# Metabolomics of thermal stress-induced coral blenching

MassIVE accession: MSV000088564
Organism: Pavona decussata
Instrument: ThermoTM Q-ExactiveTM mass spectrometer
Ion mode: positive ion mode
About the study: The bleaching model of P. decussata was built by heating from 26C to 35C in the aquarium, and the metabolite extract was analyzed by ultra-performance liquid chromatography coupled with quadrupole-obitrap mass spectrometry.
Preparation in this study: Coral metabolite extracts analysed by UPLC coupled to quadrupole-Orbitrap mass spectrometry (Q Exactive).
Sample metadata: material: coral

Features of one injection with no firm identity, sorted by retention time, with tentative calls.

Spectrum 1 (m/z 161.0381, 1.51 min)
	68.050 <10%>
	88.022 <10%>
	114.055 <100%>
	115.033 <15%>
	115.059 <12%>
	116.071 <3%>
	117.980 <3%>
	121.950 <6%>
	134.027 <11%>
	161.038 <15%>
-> Precursor loses HCN to 134.027, CH2O2 to 115.033. Candidate ion formulas, none certain: C5H9N2O2S+ 0.88. Top candidate: [M+H]+ of C5H8N2O2S. If C5H9N2O2S+: fragment formulas: 134.027 C4H8NO2S+, 115.033 C4H7N2S+, 114.055 C5H8NO2+, 88.022 C3H6NS+, 68.050 C4H6N+. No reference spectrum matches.

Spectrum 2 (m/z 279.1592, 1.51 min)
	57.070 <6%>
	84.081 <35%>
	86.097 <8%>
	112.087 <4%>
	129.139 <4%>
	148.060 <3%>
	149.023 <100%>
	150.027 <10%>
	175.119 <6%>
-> Low-mass fragments fit 86.097 C5H12N+, 84.081 C5H10N+, 57.070 C4H9+. Often a marker: 84.081 (lysine or pipecolate immonium); isomers are possible. Formula: undetermined. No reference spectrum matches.

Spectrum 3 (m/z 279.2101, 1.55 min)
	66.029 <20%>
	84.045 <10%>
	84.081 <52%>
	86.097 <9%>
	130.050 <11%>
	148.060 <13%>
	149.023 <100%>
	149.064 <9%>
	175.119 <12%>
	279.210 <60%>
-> Low-mass fragments fit 86.097 C5H12N+. Formula: undetermined. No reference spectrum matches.

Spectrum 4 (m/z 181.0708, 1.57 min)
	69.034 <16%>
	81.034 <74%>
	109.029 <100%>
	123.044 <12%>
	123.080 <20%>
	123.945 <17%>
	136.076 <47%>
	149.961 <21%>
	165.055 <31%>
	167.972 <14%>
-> Likely myo-Inositol, OC1C(O)C(O)C(O)C(O)C1O or a close isomer (C6H12O6, [M+H]+). Class: Organooxygen compounds. (p = 0.72).
Candidates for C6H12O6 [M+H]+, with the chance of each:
0.72 myo-Inositol, OC1C(O)C(O)C(O)C(O)C1O
0.06 cyclohexane-1,1,2,2,4,4-hexol, OC1(O)CCC(O)(O)C(O)(O)C1
0.03 cyclohexane-1,1,2,2,3,6-hexol, OC1CCC(O)C(O)(O)C1(O)O
0.03 cyclohexane-1,1,3,3,5,5-hexol, OC1(O)CC(O)(O)CC(O)(O)C1
0.16 none of these
Annotated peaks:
109.029 C6H5O2+ (H8O4 lost)
81.034 C5H5O+
69.034 C4H5O+

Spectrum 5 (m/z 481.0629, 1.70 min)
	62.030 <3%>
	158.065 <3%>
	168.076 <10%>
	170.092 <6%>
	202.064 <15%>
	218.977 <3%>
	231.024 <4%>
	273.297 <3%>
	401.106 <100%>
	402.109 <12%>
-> Precursor loses SO3 to 401.106. Low-mass fragments fit 170.092 C7H12N3O2+. Candidate ion formulas, none certain: C16H18N4NaO10S+ 0.09. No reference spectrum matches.

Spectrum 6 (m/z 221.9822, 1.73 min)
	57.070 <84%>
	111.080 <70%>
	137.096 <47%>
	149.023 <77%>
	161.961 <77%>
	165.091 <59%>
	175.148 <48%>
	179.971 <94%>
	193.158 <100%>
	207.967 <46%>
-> Precursor loses C2H2O to 179.971, C2H4O2 to 161.961. Formula: undetermined. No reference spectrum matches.

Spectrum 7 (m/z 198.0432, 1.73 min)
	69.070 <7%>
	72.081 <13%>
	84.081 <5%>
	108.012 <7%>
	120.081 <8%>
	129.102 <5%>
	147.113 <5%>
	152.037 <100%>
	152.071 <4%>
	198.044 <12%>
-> Likely formula C5H11NO5S ([M+H]+, ion C5H12NO5S+). (p = 0.75).
Candidates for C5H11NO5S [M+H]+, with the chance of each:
0.44 Tauropine, CC(NCCS(=O)(=O)O)C(=O)O
0.56 none of these
Annotated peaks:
198.044 precursor
152.037 C4H10NO3S+ (CH2O2 lost)
108.012 C2H6NO2S+ (C3H6O3 lost)
84.081 C5H10N+
72.081 C4H10N+
69.070 C5H9+

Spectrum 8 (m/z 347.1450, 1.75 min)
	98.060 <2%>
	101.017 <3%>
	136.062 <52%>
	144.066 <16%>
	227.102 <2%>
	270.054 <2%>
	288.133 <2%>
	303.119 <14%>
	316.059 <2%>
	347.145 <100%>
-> Precursor loses C8H13NO5 to 144.066. Low-mass fragments fit 144.066 C6H10NO3+, 136.062 C5H6N5+. Often a marker: 136.062 (protonated adenine); isomers are possible. Formula: undetermined. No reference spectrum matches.

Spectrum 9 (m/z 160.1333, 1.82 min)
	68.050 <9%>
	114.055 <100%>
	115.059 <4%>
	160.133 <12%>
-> Ion formula probably C8H18NO2+. Much of the strong signal is not assigned to this ion.

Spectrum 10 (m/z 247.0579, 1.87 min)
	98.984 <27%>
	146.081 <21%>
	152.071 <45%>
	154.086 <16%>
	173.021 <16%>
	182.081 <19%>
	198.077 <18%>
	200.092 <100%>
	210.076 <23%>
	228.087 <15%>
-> Composition C6H16O8P+; not identified further. A better scan would help confirm this.

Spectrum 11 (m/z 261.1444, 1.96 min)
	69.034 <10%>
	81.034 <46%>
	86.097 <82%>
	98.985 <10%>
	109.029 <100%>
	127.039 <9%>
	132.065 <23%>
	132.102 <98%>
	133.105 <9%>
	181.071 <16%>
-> Likely formula C11H20N2O5 ([M+H]+, ion C11H21N2O5+). Class: Carboxylic acids and derivatives. (p = 0.84).
Annotated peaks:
132.102 C6H14NO2+
132.065 C5H10NO3+
127.039 C6H7O3+
109.029 C6H5O2+
86.097 C5H12N+
81.034 C5H5O+
69.034 C4H5O+

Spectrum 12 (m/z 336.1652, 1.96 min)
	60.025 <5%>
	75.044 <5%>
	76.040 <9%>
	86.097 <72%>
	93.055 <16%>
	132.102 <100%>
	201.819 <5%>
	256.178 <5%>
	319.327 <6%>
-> Ion formula probably C14H26NO8+. Another ion of the same compound would help confirm this. (p = 0.54).
Annotated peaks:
132.102 C6H14NO2+
93.055 C3H9O3+
86.097 C5H12N+
76.040 C2H6NO2+
75.044 C3H7O2+

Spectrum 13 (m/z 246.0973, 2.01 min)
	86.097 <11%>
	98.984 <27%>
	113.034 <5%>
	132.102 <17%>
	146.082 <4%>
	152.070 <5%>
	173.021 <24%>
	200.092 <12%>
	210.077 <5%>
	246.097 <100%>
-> Likely formula C10H15NO6 ([M+H]+, ion C10H16NO6+).

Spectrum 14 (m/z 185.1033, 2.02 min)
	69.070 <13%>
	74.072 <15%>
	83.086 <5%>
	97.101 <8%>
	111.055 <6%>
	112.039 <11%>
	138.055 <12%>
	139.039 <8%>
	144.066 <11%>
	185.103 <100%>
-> Ion formula probably C7H13N4O2+. (p = 0.73).
Candidates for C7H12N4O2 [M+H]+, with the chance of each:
0.19 2-methyl-1-(1-methyl-2,5-dioxopyrrolidin-3-yl)guanidine, CN=C(N)NC1CC(=O)N(C)C1=O
0.81 none of these
Annotated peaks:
185.103 precursor
139.039 C5H5N3O2+•
112.039 C5H6NO2+ (C2H7N3 lost)
111.055 C5H7N2O+ (C2H6N2O lost)
69.070 C5H9+

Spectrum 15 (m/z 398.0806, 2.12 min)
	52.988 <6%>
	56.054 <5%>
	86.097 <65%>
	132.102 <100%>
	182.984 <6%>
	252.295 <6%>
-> Low-mass fragments fit 132.102 C6H14NO2+, 86.097 C5H12N+. Often a marker: 86.097 (leucine or isoleucine immonium); isomers are possible. Formula: undetermined. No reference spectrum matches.
